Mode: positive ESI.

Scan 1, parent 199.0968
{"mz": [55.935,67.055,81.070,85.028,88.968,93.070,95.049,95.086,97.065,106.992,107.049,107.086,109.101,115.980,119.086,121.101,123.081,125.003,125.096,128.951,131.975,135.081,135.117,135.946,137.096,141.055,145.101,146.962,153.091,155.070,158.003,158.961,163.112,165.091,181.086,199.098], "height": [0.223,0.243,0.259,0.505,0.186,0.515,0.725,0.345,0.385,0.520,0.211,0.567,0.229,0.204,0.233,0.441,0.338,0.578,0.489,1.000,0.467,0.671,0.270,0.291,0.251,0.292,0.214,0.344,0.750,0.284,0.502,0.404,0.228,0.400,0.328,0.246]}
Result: Ion formula probably C10H15O4+. Observed at 153 s.
Peaks: 67.055 = C5H7+; 81.070 = C6H9+; 85.028 = C4H5O2+; 93.070 = C7H9+; 95.049 = C6H7O+; 95.086 = C7H11+; 97.065 = C6H9O+; 107.049 = C7H7O+; 107.086 = C8H11+; 109.101 = C8H13+; 119.086 = C9H11+; 121.101 = C9H13+; 123.081 = C8H11O+; 125.096 = C8H13O+; 135.081 = C9H11O+; 137.096 = C9H13O+; 141.055 = C7H9O3+; 153.091 = C9H13O2+; 155.070 = C8H11O3+; 181.086 = C10H13O3+; 199.098 = C10H15O4+ (precursor)

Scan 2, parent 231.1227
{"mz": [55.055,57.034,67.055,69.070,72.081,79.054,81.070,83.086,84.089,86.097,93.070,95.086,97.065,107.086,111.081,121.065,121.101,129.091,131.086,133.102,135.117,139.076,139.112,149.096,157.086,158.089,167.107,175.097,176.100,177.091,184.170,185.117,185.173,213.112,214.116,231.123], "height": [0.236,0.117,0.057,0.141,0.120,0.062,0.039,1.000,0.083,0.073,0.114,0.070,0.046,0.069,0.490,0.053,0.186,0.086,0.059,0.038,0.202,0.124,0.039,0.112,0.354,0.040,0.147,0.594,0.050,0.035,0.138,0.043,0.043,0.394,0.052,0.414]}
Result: Ion C11H19O5+, likely [M+H]+ of C11H18O5; structure open. Observed at 155 s.
Peaks: 55.055 = C4H7+; 57.034 = C3H5O+; 67.055 = C5H7+; 69.070 = C5H9+; 79.054 = C6H7+; 83.086 = C6H11+; 93.070 = C7H9+; 95.086 = C7H11+; 97.065 = C6H9O+; 107.086 = C8H11+; 111.081 = C7H11O+; 121.065 = C8H9O+; 121.101 = C9H13+; 129.091 = C7H13O2+; 131.086 = C10H11+; 135.117 = C10H15+; 139.076 = C8H11O2+; 149.096 = C10H13O+; 157.086 = C8H13O3+; 167.107 = C10H15O2+; 175.097 = C8H15O4+; 185.117 = C10H17O3+; 213.112 = C11H17O4+; 231.123 = C11H19O5+ (precursor)
Structure candidates for C11H18O5 [M+H]+, most likely first: 0.28 8-(oxiran-2-ylmethoxy)-8-oxooctanoic acid, O=C(O)CCCCCCC(=O)OCC1CO1; 0.72 not listed

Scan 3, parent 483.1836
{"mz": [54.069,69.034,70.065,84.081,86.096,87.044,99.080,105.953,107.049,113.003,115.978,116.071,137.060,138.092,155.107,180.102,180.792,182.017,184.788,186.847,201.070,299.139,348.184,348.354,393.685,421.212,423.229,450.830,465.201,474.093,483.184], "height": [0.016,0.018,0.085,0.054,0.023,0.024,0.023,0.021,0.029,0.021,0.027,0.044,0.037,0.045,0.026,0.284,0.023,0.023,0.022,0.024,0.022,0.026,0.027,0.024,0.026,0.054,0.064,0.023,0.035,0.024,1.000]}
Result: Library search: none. Formula candidates: C29H28N2O3P+ (64% of fragment height); C30H28ClN2O2+ (64% of fragment height). Fragments with one fitting formula: 155.107 C9H15O2+, 138.092 C8H12NO+, 137.060 C8H9O2+, 116.071 C5H10NO2+, 107.049 C7H7O+, 99.080 C6H11O+, 87.044 C4H7O2+, 86.096 C5H12N+, 84.081 C5H10N+, 70.065 C4H8N+, 69.034 C4H5O+. Often a marker: 84.081 (lysine or pipecolate immonium), 70.065 (proline immonium); isomers are possible. Observed at 153 s.

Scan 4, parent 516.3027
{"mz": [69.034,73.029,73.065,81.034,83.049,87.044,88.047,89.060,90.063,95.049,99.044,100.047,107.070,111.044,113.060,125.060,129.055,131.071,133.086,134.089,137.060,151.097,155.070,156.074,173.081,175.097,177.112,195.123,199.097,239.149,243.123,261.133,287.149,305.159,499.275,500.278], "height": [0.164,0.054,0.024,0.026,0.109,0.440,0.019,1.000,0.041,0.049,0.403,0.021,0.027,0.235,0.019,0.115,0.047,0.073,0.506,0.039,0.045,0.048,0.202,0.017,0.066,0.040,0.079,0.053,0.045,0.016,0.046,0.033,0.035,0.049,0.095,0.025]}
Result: Ion formula probably C22H46NO12+. Observed at 155 s.
Peaks: 69.034 = C4H5O+; 73.029 = C3H5O2+; 83.049 = C5H7O+; 87.044 = C4H7O2+; 89.060 = C4H9O2+; 95.049 = C6H7O+; 99.044 = C5H7O2+; 111.044 = C6H7O2+; 125.060 = C7H9O2+; 129.055 = C6H9O3+; 131.071 = C6H11O3+; 133.086 = C6H13O3+; 137.060 = C8H9O2+; 151.097 = C6H15O4+; 155.070 = C8H11O3+; 173.081 = C8H13O4+; 177.112 = C8H17O4+; 195.123 = C8H19O5+; 199.097 = C10H15O4+; 243.123 = C12H19O5+; 499.275 = C22H43O12+
Structure candidates for C22H42O12 [M+NH4]+, most likely first: 0.28 OCCOCCOCCOCCOC1COC2C(OCCOCCOCCOCCO)COC12; 0.06 O=C(CCCCC(=O)OCCOCCOCCOCCO)OCCOCCOCCOCCO; 0.03 OCCOCCOCCOCCOCCOC1COC2C(OCCOCCOCCO)COC12 (in silico); 0.63 not listed

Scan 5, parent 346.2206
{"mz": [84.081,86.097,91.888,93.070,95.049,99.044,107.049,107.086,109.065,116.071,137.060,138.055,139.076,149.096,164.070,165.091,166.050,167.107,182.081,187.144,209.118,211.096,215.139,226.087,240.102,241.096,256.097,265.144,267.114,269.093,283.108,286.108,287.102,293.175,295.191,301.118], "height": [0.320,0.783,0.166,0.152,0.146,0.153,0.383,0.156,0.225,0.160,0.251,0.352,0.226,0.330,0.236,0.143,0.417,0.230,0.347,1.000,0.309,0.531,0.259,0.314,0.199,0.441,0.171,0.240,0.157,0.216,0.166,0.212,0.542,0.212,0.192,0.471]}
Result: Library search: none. Formula: undetermined. Fragments with one fitting formula: 149.096 C10H13O+, 139.076 C8H11O2+, 138.055 C7H8NO2+, 137.060 C8H9O2+, 116.071 C5H10NO2+, 109.065 C7H9O+, 107.086 C8H11+, 107.049 C7H7O+, 99.044 C5H7O2+, 95.049 C6H7O+, 93.070 C7H9+, 86.097 C5H12N+, 84.081 C5H10N+. Often a marker: 86.097 (leucine or isoleucine immonium), 84.081 (lysine or pipecolate immonium); isomers are possible. Observed at 155 s.

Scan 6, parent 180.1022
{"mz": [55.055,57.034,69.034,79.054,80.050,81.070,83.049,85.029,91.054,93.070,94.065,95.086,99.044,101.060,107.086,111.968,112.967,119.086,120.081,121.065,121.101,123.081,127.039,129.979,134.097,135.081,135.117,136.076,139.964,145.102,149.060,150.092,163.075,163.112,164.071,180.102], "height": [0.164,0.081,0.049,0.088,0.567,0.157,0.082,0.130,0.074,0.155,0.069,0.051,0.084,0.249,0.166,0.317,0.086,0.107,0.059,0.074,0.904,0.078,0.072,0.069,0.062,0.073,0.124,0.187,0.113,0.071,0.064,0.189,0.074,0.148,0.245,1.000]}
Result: The ion is C10H14NO2+. This scan alone may not settle the call. Observed at 156 s.
Peaks: 55.055 = C4H7+; 57.034 = C3H5O+; 69.034 = C4H5O+; 79.054 = C6H7+; 80.050 = C5H6N+; 81.070 = C6H9+; 83.049 = C5H7O+; 85.029 = C4H5O2+; 91.054 = C7H7+; 93.070 = C7H9+; 94.065 = C6H8N+; 95.086 = C7H11+; 99.044 = C5H7O2+; 101.060 = C5H9O2+; 107.086 = C8H11+; 119.086 = C9H11+; 120.081 = C8H10N+; 121.065 = C8H9O+; 121.101 = C9H13+; 123.081 = C8H11O+; 134.097 = C9H12N+; 135.081 = C9H11O+; 136.076 = C8H10NO+; 149.060 = C9H9O2+; 150.092 = C9H12NO+; 163.075 = C10H11O2+; 164.071 = C9H10NO2+; 180.102 = C10H14NO2+ (precursor)
Structure candidates for C10H14NO2 [M]+, most likely first: 0.27 carboxybutylpyridinium, O=C(O)CCCC[n+]1ccccc1; 0.73 not listed

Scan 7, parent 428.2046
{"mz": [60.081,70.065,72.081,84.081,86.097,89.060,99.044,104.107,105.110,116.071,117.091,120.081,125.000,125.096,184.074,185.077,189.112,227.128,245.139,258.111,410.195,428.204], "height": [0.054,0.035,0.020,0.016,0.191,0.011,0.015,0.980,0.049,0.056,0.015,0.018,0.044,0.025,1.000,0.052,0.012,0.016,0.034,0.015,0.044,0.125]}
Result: Probably LPC 9:1;O2, C17H34NO9P, as [M+H]+. Observed at 156 s.
Peaks: 60.081 = C3H10N+; 86.097 = C5H12N+; 104.107 = C5H14NO+; 116.071 = C5H10NO2+; 125.000 = C2H6O4P+; 184.074 = C5H15NO4P+; 410.195 = C17H33NO8P+; 428.204 = C17H35NO9P+ (precursor)

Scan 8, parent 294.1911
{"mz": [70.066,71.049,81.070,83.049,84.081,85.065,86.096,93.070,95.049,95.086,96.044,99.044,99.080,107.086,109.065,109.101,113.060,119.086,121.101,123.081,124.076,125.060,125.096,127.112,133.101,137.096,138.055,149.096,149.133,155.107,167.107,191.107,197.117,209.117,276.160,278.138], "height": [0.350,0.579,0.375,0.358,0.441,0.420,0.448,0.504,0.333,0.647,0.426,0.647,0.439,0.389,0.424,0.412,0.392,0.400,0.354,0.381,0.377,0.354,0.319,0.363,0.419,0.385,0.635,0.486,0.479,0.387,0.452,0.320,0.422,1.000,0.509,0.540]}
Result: Ion formula probably C13H28NO6+. Observed at 157 s.
Peaks: 71.049 = C4H7O+; 81.070 = C6H9+; 83.049 = C5H7O+; 85.065 = C5H9O+; 93.070 = C7H9+; 95.049 = C6H7O+; 95.086 = C7H11+; 99.044 = C5H7O2+; 99.080 = C6H11O+; 107.086 = C8H11+; 109.065 = C7H9O+; 109.101 = C8H13+; 113.060 = C6H9O2+; 119.086 = C9H11+; 121.101 = C9H13+; 123.081 = C8H11O+; 125.060 = C7H9O2+; 125.096 = C8H13O+; 127.112 = C8H15O+; 133.101 = C10H13+; 137.096 = C9H13O+; 149.096 = C10H13O+; 149.133 = C11H17+; 155.107 = C9H15O2+; 167.107 = C10H15O2+; 191.107 = C12H15O2+; 197.117 = C11H17O3+; 209.117 = C12H17O3+

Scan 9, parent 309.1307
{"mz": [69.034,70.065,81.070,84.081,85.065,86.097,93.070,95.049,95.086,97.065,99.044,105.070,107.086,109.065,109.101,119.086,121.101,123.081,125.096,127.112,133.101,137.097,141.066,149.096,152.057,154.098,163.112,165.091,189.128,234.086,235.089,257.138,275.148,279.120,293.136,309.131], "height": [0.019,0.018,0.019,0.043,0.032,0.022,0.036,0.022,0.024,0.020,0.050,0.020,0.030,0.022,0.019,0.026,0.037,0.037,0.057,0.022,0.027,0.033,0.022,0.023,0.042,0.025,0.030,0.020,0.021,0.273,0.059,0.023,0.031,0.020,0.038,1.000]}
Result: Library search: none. Formula candidates: C12H17N6O4+ (86% of fragment height). Fragments with one fitting formula: 163.112 C11H15O+, 154.098 C7H12N3O+, 149.096 C10H13O+, 141.066 C6H9N2O2+, 137.097 C9H13O+, 133.101 C10H13+, 127.112 C8H15O+, 125.096 C8H13O+, 123.081 C8H11O+, 121.101 C9H13+, 119.086 C9H11+, 109.101 C8H13+, 109.065 C7H9O+, 107.086 C8H11+, 105.070 C8H9+, 99.044 C5H7O2+, 97.065 C6H9O+, 95.086 C7H11+, 95.049 C6H7O+, 93.070 C7H9+, 86.097 C5H12N+, 85.065 C5H9O+, 84.081 C5H10N+, 81.070 C6H9+, 70.065 C4H8N+, 69.034 C4H5O+. Often a marker: 84.081 (lysine or pipecolate immonium); isomers are possible. Observed at 157 s.

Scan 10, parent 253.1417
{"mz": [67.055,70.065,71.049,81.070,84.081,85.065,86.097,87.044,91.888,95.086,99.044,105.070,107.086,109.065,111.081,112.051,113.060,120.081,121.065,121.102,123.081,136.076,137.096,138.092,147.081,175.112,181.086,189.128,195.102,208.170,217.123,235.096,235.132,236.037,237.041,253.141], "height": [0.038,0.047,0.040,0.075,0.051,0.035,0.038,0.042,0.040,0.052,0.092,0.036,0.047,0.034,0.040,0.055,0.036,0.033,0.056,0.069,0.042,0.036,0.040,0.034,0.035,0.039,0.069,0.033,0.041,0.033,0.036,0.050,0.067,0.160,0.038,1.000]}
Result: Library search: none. Formula: undetermined. Mass differences fit H2O to 235.132. Fragments with one fitting formula: 121.065 C8H9O+, 120.081 C8H10N+, 113.060 C6H9O2+, 112.051 C4H6N3O+, 111.081 C7H11O+, 109.065 C7H9O+, 107.086 C8H11+, 105.070 C8H9+, 99.044 C5H7O2+, 95.086 C7H11+, 87.044 C4H7O2+, 86.097 C5H12N+, 85.065 C5H9O+, 84.081 C5H10N+, 81.070 C6H9+, 71.049 C4H7O+, 70.065 C4H8N+, 67.055 C5H7+. Often a marker: 120.081 (phenylalanine immonium), 86.097 (leucine or isoleucine immonium), 84.081 (lysine or pipecolate immonium); isomers are possible. Observed at 155 s.

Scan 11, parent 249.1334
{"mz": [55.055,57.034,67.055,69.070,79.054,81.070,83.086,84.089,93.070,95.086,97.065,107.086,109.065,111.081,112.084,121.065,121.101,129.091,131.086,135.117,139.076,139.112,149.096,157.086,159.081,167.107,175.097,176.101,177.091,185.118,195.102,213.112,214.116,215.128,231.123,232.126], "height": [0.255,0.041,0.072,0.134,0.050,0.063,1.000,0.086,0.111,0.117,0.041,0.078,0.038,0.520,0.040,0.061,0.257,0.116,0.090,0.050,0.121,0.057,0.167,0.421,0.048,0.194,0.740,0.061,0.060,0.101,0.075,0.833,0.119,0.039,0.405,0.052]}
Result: Tentatively the lipid MG 8:1;O2 (C11H20O6, [M+H]+). Observed at 157 s.
Peaks: 55.055 = C4H7+; 57.034 = C3H5O+; 67.055 = C5H7+; 69.070 = C5H9+; 79.054 = C6H7+; 81.070 = C6H9+; 83.086 = C6H11+; 93.070 = C7H9+; 95.086 = C7H11+; 97.065 = C6H9O+; 107.086 = C8H11+; 111.081 = C7H11O+; 121.065 = C8H9O+; 121.101 = C9H13+; 129.091 = C7H13O2+; 131.086 = C10H11+; 135.117 = C10H15+; 139.076 = C8H11O2+; 139.112 = C9H15O+; 149.096 = C10H13O+; 157.086 = C8H13O3+; 159.081 = C11H11O+; 167.107 = C10H15O2+; 175.097 = C8H15O4+; 177.091 = C11H13O2+; 185.118 = C10H17O3+; 195.102 = C11H15O3+; 213.112 = C11H17O4+; 231.123 = C11H19O5+

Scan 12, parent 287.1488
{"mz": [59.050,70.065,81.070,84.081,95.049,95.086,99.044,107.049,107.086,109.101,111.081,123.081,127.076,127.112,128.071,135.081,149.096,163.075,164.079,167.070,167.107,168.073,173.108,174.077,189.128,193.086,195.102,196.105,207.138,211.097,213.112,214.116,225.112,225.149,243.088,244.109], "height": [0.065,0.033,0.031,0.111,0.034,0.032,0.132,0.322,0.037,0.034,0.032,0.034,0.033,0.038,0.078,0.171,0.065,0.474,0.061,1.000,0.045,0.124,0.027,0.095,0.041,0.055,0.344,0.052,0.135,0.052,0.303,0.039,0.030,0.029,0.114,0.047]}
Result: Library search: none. Formula: undetermined. Fragments with one fitting formula: 149.096 C10H13O+, 135.081 C9H11O+, 128.071 C6H10NO2+, 107.049 C7H7O+, 99.044 C5H7O2+, 84.081 C5H10N+, 59.050 C3H7O+. Observed at 157 s.

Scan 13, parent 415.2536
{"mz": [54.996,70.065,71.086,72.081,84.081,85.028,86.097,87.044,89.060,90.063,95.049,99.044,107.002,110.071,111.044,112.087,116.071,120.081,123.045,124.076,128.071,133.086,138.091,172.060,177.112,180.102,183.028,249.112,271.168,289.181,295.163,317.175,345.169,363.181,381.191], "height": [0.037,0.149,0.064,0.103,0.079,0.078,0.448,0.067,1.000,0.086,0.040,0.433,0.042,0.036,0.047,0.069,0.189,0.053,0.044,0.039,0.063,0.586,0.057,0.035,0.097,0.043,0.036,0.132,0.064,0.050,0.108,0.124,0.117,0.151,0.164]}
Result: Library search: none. Formula: undetermined. Fragments with one fitting formula: 138.091 C8H12NO+, 133.086 C6H13O3+, 128.071 C6H10NO2+, 120.081 C8H10N+, 116.071 C5H10NO2+, 112.087 C5H10N3+, 99.044 C5H7O2+, 89.060 C4H9O2+, 87.044 C4H7O2+, 86.097 C5H12N+, 85.028 C4H5O2+, 84.081 C5H10N+, 72.081 C4H10N+, 71.086 C5H11+, 70.065 C4H8N+. Often a marker: 133.086 (polyethylene glycol unit), 89.060 (polyethylene glycol unit), 86.097 (leucine or isoleucine immonium); isomers are possible. Observed at 152 s.

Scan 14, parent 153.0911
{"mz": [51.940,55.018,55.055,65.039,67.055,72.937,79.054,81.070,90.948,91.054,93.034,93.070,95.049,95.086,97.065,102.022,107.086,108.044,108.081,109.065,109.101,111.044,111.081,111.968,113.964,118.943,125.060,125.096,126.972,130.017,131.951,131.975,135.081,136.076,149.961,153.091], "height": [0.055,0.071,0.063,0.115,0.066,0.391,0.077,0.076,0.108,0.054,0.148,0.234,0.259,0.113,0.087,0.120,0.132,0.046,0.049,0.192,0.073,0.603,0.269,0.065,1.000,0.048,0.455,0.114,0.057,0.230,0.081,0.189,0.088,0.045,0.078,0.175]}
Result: The ion is C9H13O2+. Observed at 154 s.
Peaks: 55.018 = C3H3O+; 55.055 = C4H7+; 65.039 = C5H5+; 67.055 = C5H7+; 79.054 = C6H7+; 81.070 = C6H9+; 91.054 = C7H7+; 93.034 = C6H5O+; 93.070 = C7H9+; 95.049 = C6H7O+; 95.086 = C7H11+; 97.065 = C6H9O+; 107.086 = C8H11+; 109.065 = C7H9O+; 109.101 = C8H13+; 111.044 = C6H7O2+; 111.081 = C7H11O+; 125.060 = C7H9O2+; 125.096 = C8H13O+; 135.081 = C9H11O+; 153.091 = C9H13O2+ (precursor)

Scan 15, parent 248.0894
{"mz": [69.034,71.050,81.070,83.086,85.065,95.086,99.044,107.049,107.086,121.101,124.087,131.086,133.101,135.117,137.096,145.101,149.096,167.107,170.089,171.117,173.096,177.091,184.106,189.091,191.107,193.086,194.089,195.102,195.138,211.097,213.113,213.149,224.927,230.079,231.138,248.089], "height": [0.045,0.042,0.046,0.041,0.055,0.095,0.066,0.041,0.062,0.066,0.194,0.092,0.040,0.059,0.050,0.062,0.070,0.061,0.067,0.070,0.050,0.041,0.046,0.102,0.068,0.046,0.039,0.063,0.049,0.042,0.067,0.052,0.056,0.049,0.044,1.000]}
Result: Ion C11H15NNaO4+, likely [M+Na]+ of C11H15NO4; structure open. Another ion of the same compound would help confirm this. Observed at 154 s.
Peaks: 69.034 = C4H5O+; 71.050 = C4H7O+; 81.070 = C6H9+; 83.086 = C6H11+; 85.065 = C5H9O+; 95.086 = C7H11+; 99.044 = C5H7O2+; 107.049 = C7H7O+; 107.086 = C8H11+; 121.101 = C9H13+; 131.086 = C10H11+; 133.101 = C10H13+; 135.117 = C10H15+; 137.096 = C9H13O+; 149.096 = C10H13O+; 167.107 = C10H15O2+; 177.091 = C11H13O2+; 193.086 = C11H13O3+; 195.102 = C11H15O3+; 211.097 = C11H15O4+; 230.079 = C11H13NNaO3+; 248.089 = C11H15NNaO4+ (precursor)

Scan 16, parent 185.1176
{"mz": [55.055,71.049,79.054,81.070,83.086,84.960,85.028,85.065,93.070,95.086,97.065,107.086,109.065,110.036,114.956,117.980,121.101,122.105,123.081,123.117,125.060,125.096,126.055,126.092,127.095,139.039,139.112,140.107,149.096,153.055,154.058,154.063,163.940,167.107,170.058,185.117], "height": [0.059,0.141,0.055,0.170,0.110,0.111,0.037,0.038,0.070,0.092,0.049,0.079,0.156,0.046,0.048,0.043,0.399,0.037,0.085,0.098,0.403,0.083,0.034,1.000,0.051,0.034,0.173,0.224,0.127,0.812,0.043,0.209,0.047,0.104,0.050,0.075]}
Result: Ion C10H17O3+, likely [M+H]+ of C10H16O3; structure open. Observed at 157 s.
